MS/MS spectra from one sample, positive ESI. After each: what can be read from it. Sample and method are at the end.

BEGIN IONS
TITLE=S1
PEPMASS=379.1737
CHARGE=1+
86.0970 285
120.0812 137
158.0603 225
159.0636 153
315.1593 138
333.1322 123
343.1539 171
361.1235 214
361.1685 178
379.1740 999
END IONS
Precursor loses 2 H2O to 343.1539, C2H6O to 333.1322, CH2O2 + H2O to 315.1593. By mass alone: 120.0812 C8H10N+, 86.0970 C5H12N+. Commonly read as 120.0812 (phenylalanine immonium), 86.0970 (leucine or isoleucine immonium), though other structures fit. RT = 5.2 min

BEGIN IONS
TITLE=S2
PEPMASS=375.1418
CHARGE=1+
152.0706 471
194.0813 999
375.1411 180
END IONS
Composition C18H24NaO7+; not identified further. Another ion of the same compound would help confirm this. Much of the strong signal is not assigned to this ion. RT = 5.3 min

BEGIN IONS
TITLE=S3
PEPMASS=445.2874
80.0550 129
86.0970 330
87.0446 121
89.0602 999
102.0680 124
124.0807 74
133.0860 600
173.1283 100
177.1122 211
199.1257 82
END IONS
By mass alone: 133.0860 C6H13O3+, 89.0602 C4H9O2+, 87.0446 C4H7O2+, 86.0970 C5H12N+. Commonly read as 133.0860 (polyethylene glycol unit), 89.0602 (polyethylene glycol unit), 86.0970 (leucine or isoleucine immonium), though other structures fit. RT = 5.3 min

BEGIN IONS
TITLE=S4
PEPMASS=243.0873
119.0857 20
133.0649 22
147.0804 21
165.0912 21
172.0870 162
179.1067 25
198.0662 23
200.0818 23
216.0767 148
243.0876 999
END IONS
[M+H]+ of C12H10N4O2; probably lumichrome, Cc1cc2nc3[nH]c(=O)[nH]c(=O)c3nc2cc1C or a near isomer. Estimated probability 0.87. RT = 5.3 min.
Peak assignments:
119.0857 C9H11+
133.0649 C9H9O+
147.0804 C10H11O+ loss of C2N4O
172.0870 C10H10N3+ loss of C2HNO2
198.0662 C11H8N3O+ loss of CH3NO
200.0818 C11H10N3O+ loss of HNCO
216.0767 C11H10N3O2+ loss of HCN
243.0876 C12H11N4O2+ (precursor)

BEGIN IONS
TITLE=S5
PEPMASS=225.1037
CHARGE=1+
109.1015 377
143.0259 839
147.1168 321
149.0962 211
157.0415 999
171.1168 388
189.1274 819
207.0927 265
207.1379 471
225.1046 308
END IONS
C13H18ClO+; most likely C13H17ClO as [M+H]+. No structure assigned. Estimated probability 0.89. RT = 5.3 min.
Peak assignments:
109.1015 C8H13+
143.0259 C7H8ClO+ loss of C6H10
147.1168 C11H15+ loss of C2H3ClO
149.0962 C10H13O+ loss of C3H5Cl
157.0415 C8H10ClO+ loss of C5H8
171.1168 C13H15+ loss of H3ClO
189.1274 C13H17O+ loss of HCl
225.1046 C13H18ClO+ (precursor)

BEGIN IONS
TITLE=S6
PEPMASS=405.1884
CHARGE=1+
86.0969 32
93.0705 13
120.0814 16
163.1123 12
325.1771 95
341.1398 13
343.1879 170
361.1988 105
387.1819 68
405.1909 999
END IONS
Precursor loses CO2 to 361.1988. By mass alone: 163.1123 C11H15O+, 120.0814 C8H10N+, 93.0705 C7H9+, 86.0969 C5H12N+. Commonly read as 86.0969 (leucine or isoleucine immonium), though other structures fit. RT = 5.4 min

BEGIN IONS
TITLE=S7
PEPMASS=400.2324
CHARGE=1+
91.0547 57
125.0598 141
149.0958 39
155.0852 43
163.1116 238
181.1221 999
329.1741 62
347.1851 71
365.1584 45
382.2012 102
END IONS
C20H34NO7+; most likely C20H30O7 as [M+NH4]+. No structure assigned. Estimated probability 0.82. RT = 5.4 min.
Peak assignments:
91.0547 C7H7+
125.0598 C7H9O2+
155.0852 C12H11+
163.1116 C11H15O+
181.1221 C11H17O2+
329.1741 C20H25O4+ loss of H9NO3
347.1851 C20H27O5+ loss of 2 H2O + NH3

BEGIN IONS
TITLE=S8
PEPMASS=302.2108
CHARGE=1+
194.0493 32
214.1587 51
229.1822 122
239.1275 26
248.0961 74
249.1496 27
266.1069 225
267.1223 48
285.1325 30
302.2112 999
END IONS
Unknown. RT = 5.5 min

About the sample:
Source given for the study: environmental samples
Acquired on: Q Exactive
Sample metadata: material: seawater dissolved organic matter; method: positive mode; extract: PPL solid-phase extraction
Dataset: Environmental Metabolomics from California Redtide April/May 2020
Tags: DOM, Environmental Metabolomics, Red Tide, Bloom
